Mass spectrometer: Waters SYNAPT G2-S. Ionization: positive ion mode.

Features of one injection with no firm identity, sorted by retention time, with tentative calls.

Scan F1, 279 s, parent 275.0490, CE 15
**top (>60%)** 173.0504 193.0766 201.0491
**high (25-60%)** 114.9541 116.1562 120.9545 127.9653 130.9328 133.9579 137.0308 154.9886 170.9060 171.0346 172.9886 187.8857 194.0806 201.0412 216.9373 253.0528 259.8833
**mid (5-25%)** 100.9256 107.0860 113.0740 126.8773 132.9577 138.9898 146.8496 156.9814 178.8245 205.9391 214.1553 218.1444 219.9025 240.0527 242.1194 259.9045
Mass differences fit C2H2O3 to 201.0491. The spectrum may be mixed.

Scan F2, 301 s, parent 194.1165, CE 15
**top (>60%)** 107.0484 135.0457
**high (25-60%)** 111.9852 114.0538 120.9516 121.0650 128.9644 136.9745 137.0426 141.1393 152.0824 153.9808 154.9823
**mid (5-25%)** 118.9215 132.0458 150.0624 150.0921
Ion C11H16NO2+, likely [M+H]+ of C11H15NO2; structure open. Some main peaks are unassigned, so the spectrum may be mixed. The spectrum may be mixed.

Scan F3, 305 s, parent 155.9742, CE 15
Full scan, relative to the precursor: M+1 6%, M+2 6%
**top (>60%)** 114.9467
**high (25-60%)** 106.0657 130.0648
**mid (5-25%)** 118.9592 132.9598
No annotation.

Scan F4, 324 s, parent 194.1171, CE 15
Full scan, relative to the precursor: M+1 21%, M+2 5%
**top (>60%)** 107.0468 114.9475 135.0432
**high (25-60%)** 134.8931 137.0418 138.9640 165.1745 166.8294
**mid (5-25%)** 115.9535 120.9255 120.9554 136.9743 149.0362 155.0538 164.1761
Tentative composition C11H16NO2+. Some main peaks are unassigned, so the spectrum may be mixed.

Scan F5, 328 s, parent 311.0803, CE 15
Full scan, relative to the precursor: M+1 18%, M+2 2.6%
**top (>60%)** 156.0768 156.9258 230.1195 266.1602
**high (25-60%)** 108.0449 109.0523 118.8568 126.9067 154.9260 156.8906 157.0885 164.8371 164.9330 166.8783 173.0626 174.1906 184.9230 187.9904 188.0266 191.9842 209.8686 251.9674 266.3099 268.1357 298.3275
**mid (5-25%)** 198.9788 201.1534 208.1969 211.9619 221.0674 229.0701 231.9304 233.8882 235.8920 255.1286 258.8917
Tentative composition C12H15N4O4S+. Some main peaks are unassigned, so the spectrum may be mixed.

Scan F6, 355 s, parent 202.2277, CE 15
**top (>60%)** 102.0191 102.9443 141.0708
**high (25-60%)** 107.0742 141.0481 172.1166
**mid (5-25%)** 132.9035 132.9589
Unknown. The spectrum may be mixed.

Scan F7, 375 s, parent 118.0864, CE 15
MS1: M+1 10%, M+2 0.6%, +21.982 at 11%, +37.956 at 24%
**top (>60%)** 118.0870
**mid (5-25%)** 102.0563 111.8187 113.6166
Tentative composition C5H12NO2+. May be an in-source fragment.

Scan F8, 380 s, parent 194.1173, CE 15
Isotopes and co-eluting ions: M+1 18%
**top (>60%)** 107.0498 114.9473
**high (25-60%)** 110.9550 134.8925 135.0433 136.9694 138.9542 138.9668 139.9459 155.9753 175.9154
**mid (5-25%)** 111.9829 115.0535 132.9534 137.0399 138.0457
Composition C11H16NO2+; not identified further. Some main peaks are unassigned, so the spectrum may be mixed.

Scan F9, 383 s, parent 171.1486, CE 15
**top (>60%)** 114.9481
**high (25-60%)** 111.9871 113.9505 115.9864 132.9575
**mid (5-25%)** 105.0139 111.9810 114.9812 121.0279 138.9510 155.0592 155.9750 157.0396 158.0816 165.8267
Tentative composition C9H19N2O+. This scan alone may not settle the call. Some main peaks are unassigned, so the spectrum may be mixed. The spectrum may be mixed.

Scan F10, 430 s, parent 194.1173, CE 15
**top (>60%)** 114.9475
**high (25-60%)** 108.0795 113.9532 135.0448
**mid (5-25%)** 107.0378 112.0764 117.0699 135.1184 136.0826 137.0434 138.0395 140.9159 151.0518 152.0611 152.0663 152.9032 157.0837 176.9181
Tentative composition C11H16NO2+. Some main peaks are unassigned, so the spectrum may be mixed.

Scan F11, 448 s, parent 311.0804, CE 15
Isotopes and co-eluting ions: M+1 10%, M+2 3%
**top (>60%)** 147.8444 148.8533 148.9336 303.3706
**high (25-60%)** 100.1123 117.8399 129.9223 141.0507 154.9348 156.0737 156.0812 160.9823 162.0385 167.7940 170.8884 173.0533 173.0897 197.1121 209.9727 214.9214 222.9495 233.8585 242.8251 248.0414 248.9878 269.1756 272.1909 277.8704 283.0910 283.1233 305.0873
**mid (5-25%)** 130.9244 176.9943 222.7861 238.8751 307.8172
No confident match or formula.

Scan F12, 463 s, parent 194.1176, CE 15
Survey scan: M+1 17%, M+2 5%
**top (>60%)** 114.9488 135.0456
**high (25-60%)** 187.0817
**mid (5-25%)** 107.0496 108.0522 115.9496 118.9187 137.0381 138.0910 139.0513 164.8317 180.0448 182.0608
Tentative composition C11H16NO2+. This scan alone may not settle the call. Some main peaks are unassigned, so the spectrum may be mixed.

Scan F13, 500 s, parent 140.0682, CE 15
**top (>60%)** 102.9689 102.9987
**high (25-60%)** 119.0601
Tentative composition C5H11NNaO2+. This ion alone may not settle the call. Some main peaks are unassigned, so the spectrum may be mixed. The spectrum may be mixed.

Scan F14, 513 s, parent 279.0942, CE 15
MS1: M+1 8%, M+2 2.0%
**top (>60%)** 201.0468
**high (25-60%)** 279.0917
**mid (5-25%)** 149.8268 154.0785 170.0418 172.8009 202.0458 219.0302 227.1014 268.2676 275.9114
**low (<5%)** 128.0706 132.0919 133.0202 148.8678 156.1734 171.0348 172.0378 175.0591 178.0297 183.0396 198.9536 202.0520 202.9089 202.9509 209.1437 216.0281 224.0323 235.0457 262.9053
[M+H]+ of C18H15OP; best candidate, uncertain: Triphenylphosphine oxide, O=P(c1ccccc1)(c1ccccc1)c1ccccc1.
Annotated peaks: 279.0917 = precursor | 201.0468 = C12H10OP+
Possible structures for C18H15OP [M+H]+ (probability): Triphenylphosphine oxide, O=P(c1ccccc1)(c1ccccc1)c1ccccc1 (62%) | 5-phenyl-7,8-dihydrobenzo[b]phosphindole 5-oxide, O=P1(c2ccccc2)C2=CCCC=C2c2ccccc21 (3%) | something else (35%)

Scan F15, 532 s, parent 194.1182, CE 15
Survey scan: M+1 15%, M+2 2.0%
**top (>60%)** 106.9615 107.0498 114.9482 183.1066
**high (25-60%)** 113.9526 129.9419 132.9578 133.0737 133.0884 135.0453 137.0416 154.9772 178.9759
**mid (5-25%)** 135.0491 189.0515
Tentative composition C11H16NO2+. The call may need more than this one scan. Some main peaks are unassigned, so the spectrum may be mixed.

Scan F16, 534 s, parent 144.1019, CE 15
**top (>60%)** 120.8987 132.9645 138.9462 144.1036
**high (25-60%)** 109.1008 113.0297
Tentative composition C7H14NO2+. May be an in-source fragment. Some main peaks are unassigned, so the spectrum may be mixed. The spectrum may be mixed.
